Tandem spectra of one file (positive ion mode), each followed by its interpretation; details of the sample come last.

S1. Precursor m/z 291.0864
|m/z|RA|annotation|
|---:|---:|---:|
|85.065|8|C5H9O+|
|95.049|3||
|109.065|3||
|121.101|4||
|123.044|58|C7H7O2+|
|124.047|4||
|139.039|100|C7H7O3+|
|140.042|10||
|147.044|18|C9H7O2+|
|151.075|3||
|161.059|6|C10H9O2+|
|165.055|19|C9H9O3+|
|167.107|11||
|179.070|4||
|207.065|12|C11H11O4+ (C4H4O2 lost)|
|259.115|36||
|260.118|4||
|291.087|7|C15H15O6+ precursor|
Assignment: [M+H]+ of C15H14O6, probably epicatechin, Oc1cc(O)c2c(c1)OC(c1ccc(O)c(O)c1)C(O)C2. Likely class: Flavonoids. (p = 0.81). tR 97 s.
Candidates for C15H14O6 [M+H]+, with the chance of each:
epicatechin, Oc1cc(O)c2c(c1)OC(c1ccc(O)c(O)c1)C(O)C2 0.81
Oc1cc(O)c(CC2OC2c2ccc(O)c(O)c2)c(O)c1 0.03
none of these 0.16

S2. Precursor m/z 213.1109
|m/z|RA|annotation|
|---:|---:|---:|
|93.070|14|C7H9+|
|107.086|47|C8H11+|
|109.065|26|C7H9O+|
|111.081|14|C7H11O+|
|121.101|13||
|123.080|19||
|131.085|17|C10H11+ (CH6O4 lost)|
|135.080|27||
|149.098|30||
|151.075|51|C9H11O2+ (C2H6O2 lost)|
|152.109|13||
|153.091|48|C9H13O2+ (C2H4O2 lost)|
|169.086|100|C9H13O3+ (C2H4O lost)|
|170.090|12||
|177.091|36|C11H13O2+ (2 H2O lost)|
|195.101|88|C11H15O3+ (H2O lost)|
|196.105|14||
|213.110|26||
Assignment: Likely formula C11H16O4 ([M+H]+, ion C11H17O4+). A better scan would help confirm this. (p = 0.83). tR 98 s.
Candidates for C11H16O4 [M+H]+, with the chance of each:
Piterrione D, CC(=O)CCC1=C(CC(C)O)C(=O)OC1 0.11
6,7-dihydroxy-2-propyl-2,4-octadien-4-olide, CCCC1=CC(=CC(O)C(C)O)OC1=O 0.03
none of these 0.86

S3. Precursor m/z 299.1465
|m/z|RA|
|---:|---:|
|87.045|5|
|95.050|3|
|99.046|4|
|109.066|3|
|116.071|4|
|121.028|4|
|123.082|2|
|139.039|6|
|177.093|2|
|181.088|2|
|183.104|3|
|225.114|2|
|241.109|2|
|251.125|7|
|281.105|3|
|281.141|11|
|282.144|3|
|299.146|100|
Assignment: Fragments with one fitting formula: 116.071 C5H10NO2+, 87.045 C4H7O2+. tR 98 s.

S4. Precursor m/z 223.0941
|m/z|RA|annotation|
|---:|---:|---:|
|93.070|1|C7H9+|
|95.049|2|C6H7O+|
|99.044|1|C5H7O2+|
|109.065|1|C7H9O+|
|111.081|3|C7H11O+|
|113.060|1|C6H9O2+|
|117.070|1|C9H9+|
|119.086|1|C9H11+|
|121.065|1|C8H9O+|
|121.101|1||
|123.080|2||
|145.064|1|C10H9O+ (H7NaO3 lost)|
|149.096|2|C10H13O+ (H3NaO3 lost)|
|177.091|5||
|205.084|2|C10H14NaO3+ (H2O lost)|
|207.099|3||
|207.138|1||
|223.094|100|C10H16NaO4+ precursor|
Assignment: Ion formula probably C10H16NaO4+. (p = 0.69). tR 100 s.

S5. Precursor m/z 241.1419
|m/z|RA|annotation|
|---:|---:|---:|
|81.070|11|C6H9+|
|93.071|11||
|95.050|20|C6H7O+|
|95.086|14|C7H11+|
|97.065|12|C6H9O+|
|99.044|28|C5H7O2+|
|102.092|30||
|109.065|17|C7H9O+|
|123.081|18||
|123.117|14|C9H15+|
|135.082|11||
|149.096|17|C10H13O+ (C3H8O3 lost)|
|165.093|15||
|181.088|14||
|183.101|16|C10H15O3+ (C3H6O lost)|
|207.138|13||
|223.095|16||
|241.145|100|C13H21O4+ precursor|
Assignment: Ion formula probably C13H21O4+. A better scan would help confirm this. (p = 0.88). tR 101 s.
Candidates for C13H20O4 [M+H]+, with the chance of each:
tridecane-2,5,8,11-tetrone, CCC(=O)CCC(=O)CCC(=O)CCC(C)=O 0.08
tridecane-2,5,8,12-tetrone, CC(=O)CCCC(=O)CCC(=O)CCC(C)=O 0.05
tridecane-2,5,9,12-tetrone, CC(=O)CCC(=O)CCCC(=O)CCC(C)=O 0.05
none of these 0.82

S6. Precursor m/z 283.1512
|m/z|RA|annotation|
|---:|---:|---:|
|89.060|2|C4H9O2+|
|95.050|1|C6H7O+|
|99.044|1|C5H7O2+|
|109.066|1||
|114.055|1||
|133.086|1|C6H13O3+|
|183.101|1||
|225.110|4|C10H18NaO4+ (C3H6O lost)|
|226.117|1||
|239.059|1||
|239.148|1||
|255.034|1||
|257.069|2||
|265.113|1||
|265.141|10|C13H22NaO4+ (H2O lost)|
|266.144|2||
|283.151|100|C13H24NaO5+ precursor|
Assignment: Likely formula C13H24O5 ([M+Na]+, ion C13H24NaO5+). A better scan would help confirm this. (p = 0.71). tR 101 s.

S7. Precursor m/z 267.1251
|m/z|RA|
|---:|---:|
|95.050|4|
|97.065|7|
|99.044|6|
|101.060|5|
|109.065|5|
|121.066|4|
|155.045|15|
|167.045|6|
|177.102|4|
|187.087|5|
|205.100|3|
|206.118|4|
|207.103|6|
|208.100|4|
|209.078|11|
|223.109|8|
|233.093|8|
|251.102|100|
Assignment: Fragments with one fitting formula: 109.065 C7H9O+, 101.060 C5H9O2+, 97.065 C6H9O+. tR 102 s.

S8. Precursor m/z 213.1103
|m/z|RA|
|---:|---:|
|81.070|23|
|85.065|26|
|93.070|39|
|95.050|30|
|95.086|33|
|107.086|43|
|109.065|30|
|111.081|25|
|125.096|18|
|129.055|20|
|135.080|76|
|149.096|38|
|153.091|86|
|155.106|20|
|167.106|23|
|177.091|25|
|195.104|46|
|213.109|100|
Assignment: Fragments with one fitting formula: 149.096 C10H13O+, 129.055 C6H9O3+, 85.065 C5H9O+. tR 109 s.

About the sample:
Acquired on: Orbitrap (Q-Exactive)
Study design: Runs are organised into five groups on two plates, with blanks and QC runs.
Run type: blank
Repository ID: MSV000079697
